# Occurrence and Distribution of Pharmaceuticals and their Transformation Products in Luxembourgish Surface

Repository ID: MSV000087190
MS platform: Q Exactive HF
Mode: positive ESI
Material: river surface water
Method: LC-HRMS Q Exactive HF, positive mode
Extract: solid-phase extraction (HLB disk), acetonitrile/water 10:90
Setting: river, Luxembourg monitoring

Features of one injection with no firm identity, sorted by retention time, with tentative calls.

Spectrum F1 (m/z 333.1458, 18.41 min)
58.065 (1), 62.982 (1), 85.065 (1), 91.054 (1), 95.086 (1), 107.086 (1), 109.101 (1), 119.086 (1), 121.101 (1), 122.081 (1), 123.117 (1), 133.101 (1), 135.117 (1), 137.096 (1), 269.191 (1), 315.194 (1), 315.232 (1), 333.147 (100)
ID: Composition C20H22NaO3+; not identified further. This ion alone may not settle the call. Estimated probability 0.96.
Peak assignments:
85.065 C5H9O+
91.054 C7H7+
95.086 C7H11+
107.086 C8H11+
109.101 C8H13+
119.086 C9H11+
121.101 C9H13+
123.117 C9H15+
133.101 C10H13+
135.117 C10H15+
137.096 C9H13O+
333.147 C20H22NaO3+ (precursor)

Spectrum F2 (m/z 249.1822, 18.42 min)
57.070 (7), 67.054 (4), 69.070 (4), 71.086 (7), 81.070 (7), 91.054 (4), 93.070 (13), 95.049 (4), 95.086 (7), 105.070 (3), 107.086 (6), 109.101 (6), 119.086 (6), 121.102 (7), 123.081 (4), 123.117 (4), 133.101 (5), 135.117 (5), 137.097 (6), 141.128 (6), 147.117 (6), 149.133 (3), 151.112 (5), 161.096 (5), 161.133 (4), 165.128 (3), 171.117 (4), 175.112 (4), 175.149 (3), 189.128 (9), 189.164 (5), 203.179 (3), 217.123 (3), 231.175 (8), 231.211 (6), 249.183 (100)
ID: Small ions: 141.128 C9H17O+, 123.117 C9H15+, 109.101 C8H13+, 95.086 C7H11+, 81.070 C6H9+, 71.086 C5H11+, 69.070 C5H9+, 67.054 C5H7+, 57.070 C4H9+.

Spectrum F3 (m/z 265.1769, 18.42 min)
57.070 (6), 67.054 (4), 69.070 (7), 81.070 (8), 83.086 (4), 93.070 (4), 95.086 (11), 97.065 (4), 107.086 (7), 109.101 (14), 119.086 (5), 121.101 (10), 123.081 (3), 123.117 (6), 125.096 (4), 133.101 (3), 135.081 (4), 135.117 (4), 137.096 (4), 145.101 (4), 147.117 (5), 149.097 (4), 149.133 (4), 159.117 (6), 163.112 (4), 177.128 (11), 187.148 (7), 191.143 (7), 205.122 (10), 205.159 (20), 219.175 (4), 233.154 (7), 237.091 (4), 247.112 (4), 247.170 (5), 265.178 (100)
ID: Tentative composition C14H26NaO3+. This ion alone may not settle the call. Estimated probability 0.77.
Peak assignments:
57.070 C4H9+
67.054 C5H7+
69.070 C5H9+
81.070 C6H9+
83.086 C6H11+
93.070 C7H9+
95.086 C7H11+
97.065 C6H9O+
107.086 C8H11+
109.101 C8H13+
119.086 C9H11+
121.101 C9H13+
123.081 C8H11O+
123.117 C9H15+
125.096 C8H13O+
133.101 C10H13+
135.081 C9H11O+
135.117 C10H15+
137.096 C9H13O+
145.101 C11H13+
147.117 C11H15+
149.133 C11H17+
159.117 C12H15+
163.112 C11H15O+
177.128 C12H17O+
187.148 C14H19+
191.143 C13H19O+
205.159 C14H21O+
265.178 C14H26NaO3+ (precursor)

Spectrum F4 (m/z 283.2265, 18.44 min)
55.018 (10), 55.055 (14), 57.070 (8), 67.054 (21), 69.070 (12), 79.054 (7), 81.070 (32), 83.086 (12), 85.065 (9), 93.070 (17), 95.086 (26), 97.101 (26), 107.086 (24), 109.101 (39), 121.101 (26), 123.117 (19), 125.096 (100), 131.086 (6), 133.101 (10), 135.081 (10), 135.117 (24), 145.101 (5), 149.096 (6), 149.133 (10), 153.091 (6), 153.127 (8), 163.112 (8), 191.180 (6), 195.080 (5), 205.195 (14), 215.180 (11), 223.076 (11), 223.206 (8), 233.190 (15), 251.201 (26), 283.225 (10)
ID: Tentatively the lipid FA 16:2;O methyl ester (C17H30O3, [M+H]+). Estimated probability 0.81.
Peak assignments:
55.018 C3H3O+
55.055 C4H7+
57.070 C4H9+
67.054 C5H7+
69.070 C5H9+
79.054 C6H7+
81.070 C6H9+
83.086 C6H11+
85.065 C5H9O+
93.070 C7H9+
95.086 C7H11+
97.101 C7H13+
107.086 C8H11+
109.101 C8H13+
121.101 C9H13+
123.117 C9H15+
125.096 C8H13O+
131.086 C10H11+
133.101 C10H13+
135.081 C9H11O+
135.117 C10H15+
145.101 C11H13+
149.096 C10H13O+
149.133 C11H17+
153.091 C9H13O2+
153.127 C10H17O+
191.180 C14H23+
205.195 C15H25+
215.180 C16H23+
223.206 C15H27O+
233.190 C16H25O+
251.201 C16H27O2+
283.225 C17H31O3+ (precursor)

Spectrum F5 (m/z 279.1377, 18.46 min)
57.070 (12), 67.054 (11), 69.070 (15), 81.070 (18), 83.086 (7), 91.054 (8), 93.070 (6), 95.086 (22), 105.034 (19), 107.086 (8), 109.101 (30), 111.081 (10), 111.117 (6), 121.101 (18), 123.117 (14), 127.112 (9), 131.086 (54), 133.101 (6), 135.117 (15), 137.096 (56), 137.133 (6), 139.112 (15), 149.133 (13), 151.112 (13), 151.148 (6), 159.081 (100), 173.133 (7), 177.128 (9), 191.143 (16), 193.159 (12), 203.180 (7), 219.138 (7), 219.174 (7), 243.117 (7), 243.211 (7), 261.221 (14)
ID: Tentative composition C19H19O2+. Estimated probability 0.65.
Peak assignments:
57.070 C4H9+
67.054 C5H7+
69.070 C5H9+
81.070 C6H9+
83.086 C6H11+
91.054 C7H7+
93.070 C7H9+
95.086 C7H11+
105.034 C7H5O+
107.086 C8H11+
109.101 C8H13+
111.081 C7H11O+
121.101 C9H13+
131.086 C10H11+
133.101 C10H13+
137.096 C9H13O+
159.081 C11H11O+
243.117 C19H15+

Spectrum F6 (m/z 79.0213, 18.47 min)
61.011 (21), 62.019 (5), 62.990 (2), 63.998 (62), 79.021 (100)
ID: [M+H]+ of C2H6OS: Dimethyl sulfoxide, C[S+](C)[O-]. Estimated probability 0.90.
Ranked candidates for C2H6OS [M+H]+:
Dimethyl sulfoxide, C[S+](C)[O-] 0.90
not listed 0.10
Peak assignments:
61.011 C2H5S+
79.021 C2H7OS+ (precursor)

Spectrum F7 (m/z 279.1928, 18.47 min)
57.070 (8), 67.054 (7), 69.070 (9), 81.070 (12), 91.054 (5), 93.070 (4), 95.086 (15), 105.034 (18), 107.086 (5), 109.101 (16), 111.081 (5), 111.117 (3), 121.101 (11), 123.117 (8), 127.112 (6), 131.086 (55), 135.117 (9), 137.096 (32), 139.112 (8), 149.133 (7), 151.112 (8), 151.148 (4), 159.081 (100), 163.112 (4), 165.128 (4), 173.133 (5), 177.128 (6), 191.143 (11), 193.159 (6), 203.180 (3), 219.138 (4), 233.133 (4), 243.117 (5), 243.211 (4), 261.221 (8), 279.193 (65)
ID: Tentative composition C15H28NaO3+. This ion alone may not settle the call. Estimated probability 0.72.
Peak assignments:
57.070 C4H9+
67.054 C5H7+
69.070 C5H9+
81.070 C6H9+
91.054 C7H7+
95.086 C7H11+
107.086 C8H11+
109.101 C8H13+
111.081 C7H11O+
121.101 C9H13+
123.117 C9H15+
127.112 C8H15O+
131.086 C10H11+
135.117 C10H15+
137.096 C9H13O+
139.112 C9H15O+
149.133 C11H17+
151.112 C10H15O+
151.148 C11H19+
173.133 C13H17+
177.128 C12H17O+
191.143 C13H19O+
193.159 C13H21O+
279.193 C15H28NaO3+ (precursor)

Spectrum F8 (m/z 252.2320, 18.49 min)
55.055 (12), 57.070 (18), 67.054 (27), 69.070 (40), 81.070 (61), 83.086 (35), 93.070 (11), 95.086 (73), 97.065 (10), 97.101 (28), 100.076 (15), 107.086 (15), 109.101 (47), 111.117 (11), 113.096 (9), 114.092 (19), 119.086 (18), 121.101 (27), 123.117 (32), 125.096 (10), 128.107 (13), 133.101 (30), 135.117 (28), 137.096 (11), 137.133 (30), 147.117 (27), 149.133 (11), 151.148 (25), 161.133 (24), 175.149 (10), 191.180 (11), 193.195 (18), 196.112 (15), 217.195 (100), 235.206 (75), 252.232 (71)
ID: Likely formula C16H29NO ([M+H]+, ion C16H30NO+). Estimated probability 0.81.
Peak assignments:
55.055 C4H7+
57.070 C4H9+
67.054 C5H7+
69.070 C5H9+
81.070 C6H9+
83.086 C6H11+
93.070 C7H9+
95.086 C7H11+
97.065 C6H9O+
97.101 C7H13+
100.076 C5H10NO+
107.086 C8H11+
109.101 C8H13+
111.117 C8H15+
113.096 C7H13O+
114.092 C6H12NO+
119.086 C9H11+
121.101 C9H13+
123.117 C9H15+
125.096 C8H13O+
128.107 C7H14NO+
133.101 C10H13+
135.117 C10H15+
137.096 C9H13O+
137.133 C10H17+
149.133 C11H17+
151.148 C11H19+
175.149 C13H19+
191.180 C14H23+
193.195 C14H25+
217.195 C16H25+
235.206 C16H27O+
252.232 C16H30NO+ (precursor)

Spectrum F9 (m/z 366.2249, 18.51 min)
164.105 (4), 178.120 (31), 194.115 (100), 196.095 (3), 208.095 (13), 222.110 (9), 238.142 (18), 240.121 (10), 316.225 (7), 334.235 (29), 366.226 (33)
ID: Tentative composition C18H33NNaO5+. This ion alone may not settle the call. Estimated probability 0.72.
Peak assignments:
178.120 C9H17NNaO+
194.115 C9H17NNaO2+
208.095 C9H15NNaO3+
222.110 C10H17NNaO3+
238.142 C11H21NNaO3+
240.121 C10H19NNaO4+
366.226 C18H33NNaO5+ (precursor)

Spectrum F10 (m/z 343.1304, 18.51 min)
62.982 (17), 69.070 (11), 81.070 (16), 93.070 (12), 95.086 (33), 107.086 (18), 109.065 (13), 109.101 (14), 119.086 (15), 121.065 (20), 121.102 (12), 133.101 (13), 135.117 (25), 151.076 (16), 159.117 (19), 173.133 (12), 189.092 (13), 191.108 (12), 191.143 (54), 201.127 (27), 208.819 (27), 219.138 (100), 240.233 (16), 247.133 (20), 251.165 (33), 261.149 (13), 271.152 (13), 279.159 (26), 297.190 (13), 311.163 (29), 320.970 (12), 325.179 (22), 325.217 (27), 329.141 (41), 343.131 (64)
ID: Small ions: 173.133 C13H17+, 159.117 C12H15+, 151.076 C9H11O2+, 135.117 C10H15+, 133.101 C10H13+, 121.102 C9H13+, 121.065 C8H9O+, 119.086 C9H11+, 109.101 C8H13+, 109.065 C7H9O+, 107.086 C8H11+, 95.086 C7H11+, 93.070 C7H9+, 81.070 C6H9+, 69.070 C5H9+.

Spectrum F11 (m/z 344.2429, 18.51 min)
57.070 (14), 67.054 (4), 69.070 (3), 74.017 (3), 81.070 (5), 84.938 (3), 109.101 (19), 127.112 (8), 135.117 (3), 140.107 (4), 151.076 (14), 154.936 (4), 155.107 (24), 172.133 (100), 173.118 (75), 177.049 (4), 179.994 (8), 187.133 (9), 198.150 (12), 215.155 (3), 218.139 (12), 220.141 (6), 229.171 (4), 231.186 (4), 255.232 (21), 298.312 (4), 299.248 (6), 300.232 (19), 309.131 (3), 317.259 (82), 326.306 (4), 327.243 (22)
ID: Tentative composition C18H34NO5+. This scan alone may not settle the call. Estimated probability 0.77.
Peak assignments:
57.070 C4H9+
67.054 C5H7+
81.070 C6H9+
109.101 C8H13+
127.112 C8H15O+
151.076 C9H11O2+
155.107 C9H15O2+
172.133 C9H18NO2+
173.118 C9H17O3+
187.133 C10H19O3+
198.150 C11H20NO2+
218.139 C10H20NO4+
255.232 C16H31O2+

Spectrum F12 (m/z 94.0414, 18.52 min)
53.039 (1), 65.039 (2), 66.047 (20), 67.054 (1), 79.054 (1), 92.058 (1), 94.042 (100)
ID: Precursor loses CO to 66.047. Small ions: 65.039 C5H5+, 53.039 C4H5+.

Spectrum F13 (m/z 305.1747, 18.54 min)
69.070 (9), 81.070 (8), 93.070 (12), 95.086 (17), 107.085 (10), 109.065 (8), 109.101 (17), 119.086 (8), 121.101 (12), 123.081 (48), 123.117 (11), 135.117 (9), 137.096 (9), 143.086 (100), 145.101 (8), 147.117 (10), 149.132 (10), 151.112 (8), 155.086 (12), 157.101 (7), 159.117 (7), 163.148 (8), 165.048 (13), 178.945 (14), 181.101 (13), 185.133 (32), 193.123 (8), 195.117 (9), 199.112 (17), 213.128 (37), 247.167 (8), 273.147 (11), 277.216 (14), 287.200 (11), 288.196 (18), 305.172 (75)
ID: Likely formula C18H24O4 ([M+H]+, ion C18H25O4+). Estimated probability 0.80.
Peak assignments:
69.070 C5H9+
81.070 C6H9+
93.070 C7H9+
95.086 C7H11+
107.085 C8H11+
109.065 C7H9O+
109.101 C8H13+
119.086 C9H11+
121.101 C9H13+
123.081 C8H11O+
123.117 C9H15+
135.117 C10H15+
137.096 C9H13O+
143.086 C11H11+
145.101 C11H13+
147.117 C11H15+
149.132 C11H17+
151.112 C10H15O+
155.086 C12H11+
157.101 C12H13+
159.117 C12H15+
163.148 C12H19+
185.133 C14H17+
193.123 C12H17O2+
195.117 C15H15+
199.112 C14H15O+
213.128 C15H17O+
305.172 C18H25O4+ (precursor)

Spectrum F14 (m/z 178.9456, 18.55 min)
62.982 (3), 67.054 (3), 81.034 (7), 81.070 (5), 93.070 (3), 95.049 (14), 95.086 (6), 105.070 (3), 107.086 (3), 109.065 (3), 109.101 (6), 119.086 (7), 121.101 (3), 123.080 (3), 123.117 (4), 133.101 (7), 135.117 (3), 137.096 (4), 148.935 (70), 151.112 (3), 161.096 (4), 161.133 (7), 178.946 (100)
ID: Precursor loses CH2O to 148.935.

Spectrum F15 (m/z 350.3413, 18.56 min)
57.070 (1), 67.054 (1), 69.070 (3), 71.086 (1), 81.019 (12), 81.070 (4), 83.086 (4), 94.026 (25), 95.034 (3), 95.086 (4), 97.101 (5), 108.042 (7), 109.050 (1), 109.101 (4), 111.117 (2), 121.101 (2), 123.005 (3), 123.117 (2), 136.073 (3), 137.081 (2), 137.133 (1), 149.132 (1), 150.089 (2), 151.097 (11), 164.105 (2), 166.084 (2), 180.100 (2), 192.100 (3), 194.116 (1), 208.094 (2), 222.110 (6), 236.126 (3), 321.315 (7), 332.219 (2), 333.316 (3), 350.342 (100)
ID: Precursor loses NH3 to 333.316. Small ions: 149.132 C11H17+, 137.133 C10H17+, 123.117 C9H15+, 121.101 C9H13+, 111.117 C8H15+, 109.101 C8H13+, 97.101 C7H13+, 95.086 C7H11+, 83.086 C6H11+, 81.070 C6H9+, 71.086 C5H11+, 69.070 C5H9+, 67.054 C5H7+, 57.070 C4H9+.
